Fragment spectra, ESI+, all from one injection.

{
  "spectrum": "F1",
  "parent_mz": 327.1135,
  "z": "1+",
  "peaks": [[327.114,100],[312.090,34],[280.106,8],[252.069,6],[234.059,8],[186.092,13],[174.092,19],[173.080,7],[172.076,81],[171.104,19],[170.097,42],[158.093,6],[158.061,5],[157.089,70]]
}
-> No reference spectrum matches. No formula scored well. tR 14.9 min.

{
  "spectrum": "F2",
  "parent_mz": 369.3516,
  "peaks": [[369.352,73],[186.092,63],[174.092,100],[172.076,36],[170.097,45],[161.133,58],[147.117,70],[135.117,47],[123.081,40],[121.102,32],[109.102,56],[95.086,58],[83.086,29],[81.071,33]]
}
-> Best ion formula, uncertain: C27H45+. tR 14.2 min.

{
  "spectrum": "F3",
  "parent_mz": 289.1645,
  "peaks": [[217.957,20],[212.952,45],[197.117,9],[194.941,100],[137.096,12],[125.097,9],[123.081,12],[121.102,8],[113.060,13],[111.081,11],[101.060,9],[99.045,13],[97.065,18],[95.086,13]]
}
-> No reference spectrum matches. No formula scored well. Fragments with one fitting formula: 125.097 C8H13O+, 123.081 C8H11O+, 121.102 C9H13+, 113.060 C6H9O2+, 111.081 C7H11O+, 101.060 C5H9O2+, 99.045 C5H7O2+, 97.065 C6H9O+, 95.086 C7H11+. tR 14.2 min.

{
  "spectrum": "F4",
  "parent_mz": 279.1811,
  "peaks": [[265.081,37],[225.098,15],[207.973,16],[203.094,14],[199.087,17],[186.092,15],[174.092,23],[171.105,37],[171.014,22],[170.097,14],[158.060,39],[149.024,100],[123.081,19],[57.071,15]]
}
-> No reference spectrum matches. No formula scored well. Fragments with one fitting formula: 57.071 C4H9+. tR 14.2 min.

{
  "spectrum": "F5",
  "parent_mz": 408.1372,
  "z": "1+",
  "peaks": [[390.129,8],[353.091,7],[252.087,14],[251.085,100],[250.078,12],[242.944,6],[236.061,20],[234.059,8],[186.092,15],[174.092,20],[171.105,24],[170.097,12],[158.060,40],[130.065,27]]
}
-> Likely formula C22H21N3O3S ([M+H]+, ion C22H22N3O3S+). Confidence 0.89. tR 14.2 min.
Annotated peaks: 390.129 C22H20N3O2S+ loss of H2O | 251.085 C12H15N2O2S+ loss of C10H7NO | 250.078 C12H14N2O2S+• | 234.059 C12H12NO2S+ loss of C10H10N2O | 186.092 C12H12NO+ | 158.060 C10H8NO+ | 130.065 C9H8N+

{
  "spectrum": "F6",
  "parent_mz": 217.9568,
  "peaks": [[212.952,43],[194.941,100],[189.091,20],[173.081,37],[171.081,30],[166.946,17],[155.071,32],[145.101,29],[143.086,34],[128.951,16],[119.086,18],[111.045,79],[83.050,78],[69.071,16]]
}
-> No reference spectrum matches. No formula scored well. tR 14.2 min.

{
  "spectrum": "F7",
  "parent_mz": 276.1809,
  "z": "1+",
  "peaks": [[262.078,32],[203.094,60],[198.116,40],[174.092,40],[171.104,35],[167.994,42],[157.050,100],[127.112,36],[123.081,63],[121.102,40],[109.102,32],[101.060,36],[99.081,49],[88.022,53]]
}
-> Best ion formula, uncertain: C13H26NO5+. Confidence 0.72. tR 15.6 min.
Annotated peaks: 127.112 C8H15O+ loss of C5H11NO4 | 123.081 C8H11O+ loss of C5H15NO4 | 121.102 C9H13+ loss of C4H13NO5 | 109.102 C8H13+ loss of C5H13NO5 | 101.060 C5H9O2+ loss of C8H17NO3 | 99.081 C6H11O+ loss of C7H15NO4

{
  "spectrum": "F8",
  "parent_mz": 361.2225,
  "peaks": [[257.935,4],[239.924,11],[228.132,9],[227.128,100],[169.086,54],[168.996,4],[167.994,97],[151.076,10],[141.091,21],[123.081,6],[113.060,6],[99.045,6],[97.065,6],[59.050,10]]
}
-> Best ion formula, uncertain: C18H33O7+. Confidence 0.53. tR 14.9 min.
Annotated peaks: 227.128 C12H19O4+ loss of C6H14O3 | 169.086 C9H13O3+ loss of C9H20O4 | 151.076 C9H11O2+ | 141.091 C8H13O2+ | 123.081 C8H11O+ | 113.060 C6H9O2+ | 99.045 C5H7O2+ | 97.065 C6H9O+ | 59.050 C3H7O+

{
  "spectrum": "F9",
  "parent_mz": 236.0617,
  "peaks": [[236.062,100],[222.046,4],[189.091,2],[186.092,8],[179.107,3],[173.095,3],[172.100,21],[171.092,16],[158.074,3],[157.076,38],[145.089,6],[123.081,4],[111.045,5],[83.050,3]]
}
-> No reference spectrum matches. No formula scored well. Fragments with one fitting formula: 157.076 C10H9N2+. tR 14.1 min.

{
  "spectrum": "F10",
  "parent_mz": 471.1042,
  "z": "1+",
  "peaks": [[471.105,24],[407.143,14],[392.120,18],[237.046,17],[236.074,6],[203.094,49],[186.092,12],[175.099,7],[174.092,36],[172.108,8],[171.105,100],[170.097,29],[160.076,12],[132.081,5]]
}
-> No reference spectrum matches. Formula candidates: C14H25N4O10P2+ (score 0.40, explains 97%). Fragments with one fitting formula: 132.081 C9H10N+. tR 14.8 min.

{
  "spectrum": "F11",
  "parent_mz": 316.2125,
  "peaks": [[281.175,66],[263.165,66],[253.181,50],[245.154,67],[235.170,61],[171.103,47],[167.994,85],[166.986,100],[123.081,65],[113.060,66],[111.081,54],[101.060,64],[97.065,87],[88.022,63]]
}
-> Ion formula C16H30NO5+; adduct and structure open. Confidence 1.00. tR 14.9 min.
Annotated peaks: 263.165 C16H23O3+ loss of 2 H2O + NH3 | 253.181 C15H25O3+ loss of CH5NO2 | 235.170 C15H23O2+ loss of CH7NO3 | 123.081 C8H11O+ loss of C8H19NO4 | 113.060 C6H9O2+ | 111.081 C7H11O+ | 101.060 C5H9O2+ | 97.065 C6H9O+

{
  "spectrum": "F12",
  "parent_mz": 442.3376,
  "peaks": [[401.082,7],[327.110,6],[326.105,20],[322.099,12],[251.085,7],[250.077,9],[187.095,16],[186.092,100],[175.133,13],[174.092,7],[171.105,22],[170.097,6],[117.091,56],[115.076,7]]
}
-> Best ion formula, uncertain: C21H48NO8+. tR 14.1 min.

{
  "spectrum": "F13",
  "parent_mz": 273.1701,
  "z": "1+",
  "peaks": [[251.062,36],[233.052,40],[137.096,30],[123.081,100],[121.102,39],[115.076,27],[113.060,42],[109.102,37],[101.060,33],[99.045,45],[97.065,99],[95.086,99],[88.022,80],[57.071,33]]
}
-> Likely formula C14H24O5 ([M+H]+, ion C14H25O5+). Confidence 0.79. tR 14.2 min.
Annotated peaks: 137.096 C9H13O+ loss of C5H12O4 | 123.081 C8H11O+ loss of C6H14O4 | 121.102 C9H13+ loss of C5H12O5 | 115.076 C6H11O2+ loss of C8H14O3 | 113.060 C6H9O2+ loss of C8H16O3 | 109.102 C8H13+ loss of C6H12O5 | 101.060 C5H9O2+ loss of C9H16O3 | 99.045 C5H7O2+ loss of C9H18O3 | 97.065 C6H9O+ loss of C8H16O4 | 95.086 C7H11+ loss of C7H14O5 | 57.071 C4H9+

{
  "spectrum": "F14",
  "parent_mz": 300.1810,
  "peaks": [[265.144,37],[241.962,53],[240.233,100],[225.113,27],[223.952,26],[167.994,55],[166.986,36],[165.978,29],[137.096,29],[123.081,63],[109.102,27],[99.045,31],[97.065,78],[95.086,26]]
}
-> Likely formula C15H22O5 ([M+NH4]+, ion C15H26NO5+). Confidence 0.91. tR 15.3 min.
Annotated peaks: 265.144 C15H21O4+ loss of H2O + NH3 | 225.113 C12H17O4+ loss of C3H9NO | 137.096 C9H13O+ loss of C6H13NO4 | 123.081 C8H11O+ loss of C7H15NO4 | 109.102 C8H13+ loss of C7H13NO5 | 99.045 C5H7O2+ | 97.065 C6H9O+ | 95.086 C7H11+

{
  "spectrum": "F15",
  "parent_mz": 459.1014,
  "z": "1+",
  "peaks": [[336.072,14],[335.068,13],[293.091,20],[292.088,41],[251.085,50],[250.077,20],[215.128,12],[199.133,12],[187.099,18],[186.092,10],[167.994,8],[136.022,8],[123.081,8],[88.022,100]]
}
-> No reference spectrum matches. No formula scored well. Fragments with one fitting formula: 123.081 C8H11O+. tR 14.9 min.

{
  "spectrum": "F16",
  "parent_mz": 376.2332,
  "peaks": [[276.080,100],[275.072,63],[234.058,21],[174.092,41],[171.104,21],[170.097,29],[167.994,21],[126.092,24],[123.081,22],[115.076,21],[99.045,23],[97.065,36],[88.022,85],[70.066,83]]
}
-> Best ion formula, uncertain: C18H34NO7+. The call may need more than this one scan. Confidence 0.61. tR 14.9 min.
Annotated peaks: 123.081 C8H11O+ | 115.076 C6H11O2+ | 99.045 C5H7O2+ | 97.065 C6H9O+

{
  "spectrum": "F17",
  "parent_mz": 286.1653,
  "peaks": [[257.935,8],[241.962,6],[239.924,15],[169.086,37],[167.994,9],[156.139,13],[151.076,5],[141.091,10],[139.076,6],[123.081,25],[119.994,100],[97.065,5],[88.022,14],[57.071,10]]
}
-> Best ion formula, uncertain: C14H24NO5+. Confidence 0.76. tR 15.0 min.
Annotated peaks: 169.086 C9H13O3+ loss of C5H11NO2 | 156.139 C9H18NO+ loss of C5H6O4 | 151.076 C9H11O2+ loss of C5H13NO3 | 141.091 C8H13O2+ loss of C6H11NO3 | 139.076 C8H11O2+ loss of C6H13NO3 | 123.081 C8H11O+ loss of C6H13NO4 | 119.994 C2H2NO5+ loss of C12H22 | 97.065 C6H9O+ loss of C8H15NO4 | 57.071 C4H9+

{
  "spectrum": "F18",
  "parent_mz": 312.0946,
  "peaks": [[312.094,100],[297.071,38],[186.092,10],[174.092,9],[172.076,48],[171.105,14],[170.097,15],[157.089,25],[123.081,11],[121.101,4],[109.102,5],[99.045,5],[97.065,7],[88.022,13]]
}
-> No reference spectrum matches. No formula scored well. Fragments with one fitting formula: 121.101 C9H13+, 109.102 C8H13+, 99.045 C5H7O2+, 97.065 C6H9O+. tR 14.8 min.

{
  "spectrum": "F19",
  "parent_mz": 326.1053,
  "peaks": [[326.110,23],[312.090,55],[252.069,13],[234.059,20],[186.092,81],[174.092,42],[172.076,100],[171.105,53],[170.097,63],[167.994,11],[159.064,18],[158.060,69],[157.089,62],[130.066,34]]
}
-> Likely formula C15H19NO5S ([M+H]+, ion C15H20NO5S+). Confidence 0.75. tR 14.9 min.
Annotated peaks: 326.110 C15H20NO5S+ precursor | 234.059 C12H12NO2S+ loss of C3H8O3 | 186.092 C12H12NO+ loss of C3H8O4S | 172.076 C11H10NO+ loss of C4H10O4S | 158.060 C10H8NO+ loss of C5H12O4S | 157.089 C11H11N+• | 130.066 C9H8N+ loss of C6H12O5S
Possible structures for C15H19NO5S [M+H]+ (probability): CN(C)c1cccc2c(S(=O)(=O)OCC(O)CO)cccc12 (in silico), p=0.13 | not listed, p=0.87

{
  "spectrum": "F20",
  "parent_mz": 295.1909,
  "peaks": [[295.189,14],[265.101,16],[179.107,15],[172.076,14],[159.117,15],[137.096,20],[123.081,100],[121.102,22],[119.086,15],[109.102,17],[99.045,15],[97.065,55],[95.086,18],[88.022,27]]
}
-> Best ion formula, uncertain: C17H27O4+. The call may need more than this one scan. Confidence 0.60. tR 15.6 min.
Annotated peaks: 295.189 C17H27O4+ precursor | 179.107 C11H15O2+ loss of C6H12O2 | 159.117 C12H15+ loss of C5H12O4 | 137.096 C9H13O+ loss of C8H14O3 | 123.081 C8H11O+ loss of C9H16O3 | 121.102 C9H13+ loss of C8H14O4 | 119.086 C9H11+ loss of C8H16O4 | 109.102 C8H13+ loss of C9H14O4 | 99.045 C5H7O2+ loss of C12H20O2 | 97.065 C6H9O+ loss of C11H18O3 | 95.086 C7H11+

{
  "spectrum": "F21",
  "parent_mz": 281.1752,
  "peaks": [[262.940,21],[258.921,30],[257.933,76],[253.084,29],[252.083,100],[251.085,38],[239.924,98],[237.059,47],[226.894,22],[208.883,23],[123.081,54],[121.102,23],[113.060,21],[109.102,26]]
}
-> Best ion formula, uncertain: C16H25O4+. Some main peaks are unassigned, so the spectrum may be mixed. tR 15.6 min.

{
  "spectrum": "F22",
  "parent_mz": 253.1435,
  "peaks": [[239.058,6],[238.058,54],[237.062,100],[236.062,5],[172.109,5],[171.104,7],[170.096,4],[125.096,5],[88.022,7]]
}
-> Best ion formula, uncertain: C14H21O4+. The call may need more than this one scan. tR 14.2 min.

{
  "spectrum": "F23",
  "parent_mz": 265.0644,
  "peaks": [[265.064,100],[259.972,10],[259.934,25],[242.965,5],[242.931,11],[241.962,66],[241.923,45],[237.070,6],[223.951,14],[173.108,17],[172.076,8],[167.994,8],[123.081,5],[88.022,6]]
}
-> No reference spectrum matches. No formula scored well. Fragments with one fitting formula: 173.108 C11H13N2+, 123.081 C8H11O+. tR 14.9 min.

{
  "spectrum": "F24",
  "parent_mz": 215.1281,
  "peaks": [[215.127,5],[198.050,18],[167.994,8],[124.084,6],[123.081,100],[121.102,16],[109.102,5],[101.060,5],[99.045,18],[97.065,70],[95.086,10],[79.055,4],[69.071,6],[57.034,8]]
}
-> Likely formula C11H18O4 ([M+H]+, ion C11H19O4+). Confidence 0.89. tR 15.0 min.
Annotated peaks: 215.127 C11H19O4+ precursor | 123.081 C8H11O+ loss of C3H8O3 | 121.102 C9H13+ loss of C2H6O4 | 109.102 C8H13+ loss of C3H6O4 | 101.060 C5H9O2+ loss of C6H10O2 | 99.045 C5H7O2+ loss of C6H12O2 | 97.065 C6H9O+ loss of C5H10O3 | 95.086 C7H11+ loss of C4H8O4 | 79.055 C6H7+ loss of C5H12O4 | 69.071 C5H9+ loss of C6H10O4 | 57.034 C3H5O+ loss of C8H14O3

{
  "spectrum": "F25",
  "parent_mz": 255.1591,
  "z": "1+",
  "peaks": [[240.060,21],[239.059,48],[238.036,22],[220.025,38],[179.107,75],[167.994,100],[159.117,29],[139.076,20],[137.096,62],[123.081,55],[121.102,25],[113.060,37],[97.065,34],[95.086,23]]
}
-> Likely formula C14H22O4 ([M+H]+, ion C14H23O4+). Confidence 0.89. tR 14.0 min.
Annotated peaks: 179.107 C11H15O2+ loss of C3H8O2 | 159.117 C12H15+ loss of C2H8O4 | 139.076 C8H11O2+ loss of C6H12O2 | 137.096 C9H13O+ loss of C5H10O3 | 123.081 C8H11O+ loss of C6H12O3 | 121.102 C9H13+ loss of C5H10O4 | 113.060 C6H9O2+ loss of C8H14O2 | 97.065 C6H9O+ loss of C8H14O3 | 95.086 C7H11+ loss of C7H12O4

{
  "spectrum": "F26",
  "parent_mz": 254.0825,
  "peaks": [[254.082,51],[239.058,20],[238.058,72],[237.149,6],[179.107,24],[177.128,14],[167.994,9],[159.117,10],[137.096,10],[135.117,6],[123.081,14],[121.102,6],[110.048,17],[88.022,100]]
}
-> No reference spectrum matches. No formula scored well. tR 14.9 min.

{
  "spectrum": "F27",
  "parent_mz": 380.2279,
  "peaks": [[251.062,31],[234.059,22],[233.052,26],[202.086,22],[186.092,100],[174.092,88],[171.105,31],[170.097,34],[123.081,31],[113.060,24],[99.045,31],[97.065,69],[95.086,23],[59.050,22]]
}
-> Best ion formula, uncertain: C17H34NO8+. Confidence 0.53. tR 14.2 min.
Annotated peaks: 186.092 C12H12NO+ loss of C5H22O7 | 123.081 C8H11O+ | 113.060 C6H9O2+ | 99.045 C5H7O2+ | 97.065 C6H9O+ | 95.086 C7H11+ | 59.050 C3H7O+

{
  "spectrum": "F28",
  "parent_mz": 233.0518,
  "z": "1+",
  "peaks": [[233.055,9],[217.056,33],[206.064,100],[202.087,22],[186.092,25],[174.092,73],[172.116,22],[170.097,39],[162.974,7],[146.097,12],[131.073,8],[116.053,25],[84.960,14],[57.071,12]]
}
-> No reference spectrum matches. No formula scored well. tR 14.0 min.

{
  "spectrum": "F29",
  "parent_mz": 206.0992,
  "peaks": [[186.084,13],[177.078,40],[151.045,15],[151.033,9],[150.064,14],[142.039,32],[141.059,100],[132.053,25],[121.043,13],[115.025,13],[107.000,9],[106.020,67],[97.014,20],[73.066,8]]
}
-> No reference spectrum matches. No formula scored well. tR 14.1 min.

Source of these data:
Source given for the study: environmental samples
This injection: method: amino acid targeted analysis; material: fracking fluid
Title: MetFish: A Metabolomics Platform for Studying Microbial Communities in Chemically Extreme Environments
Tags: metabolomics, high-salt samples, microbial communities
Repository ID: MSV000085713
